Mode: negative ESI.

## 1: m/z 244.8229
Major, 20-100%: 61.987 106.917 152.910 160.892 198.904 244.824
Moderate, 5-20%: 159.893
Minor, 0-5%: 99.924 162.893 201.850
Reads as inorganic or metal-containing ion. Estimated probability 0.80. The spectrum may be mixed. tR 12.4 min. Energy setting: 40.

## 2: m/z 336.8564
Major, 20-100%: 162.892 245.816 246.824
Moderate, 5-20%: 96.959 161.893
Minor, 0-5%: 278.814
Reads as inorganic or metal-containing ion. Estimated probability 0.80. tR 12.5 min. Energy setting: 40.

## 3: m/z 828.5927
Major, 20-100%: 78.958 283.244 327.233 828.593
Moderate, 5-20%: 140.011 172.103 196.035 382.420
Tentatively the lipid PE O-44:8 (C49H84NO7P, [M-H]-). Estimated probability 0.51. tR 12.5 min. Energy setting: 40.
Peak formulas, by exact mass: m/z 140.011 C6H4O4-• | m/z 283.244 C21H31- | m/z 327.233 C22H31O2- | m/z 828.593 precursor

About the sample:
Species: Mus musculus
MS platform: Thermo Q Exactive Plus Orbitrap
This injection: method: negative ion mode, reversed phase C18; genotype: cardiomyocyte-specific Fgf21 knockout (aMHC-Cre); material: heart; treatment: transverse aortic constriction; time: 8 weeks post-surgery; surgery: TAC
Dataset: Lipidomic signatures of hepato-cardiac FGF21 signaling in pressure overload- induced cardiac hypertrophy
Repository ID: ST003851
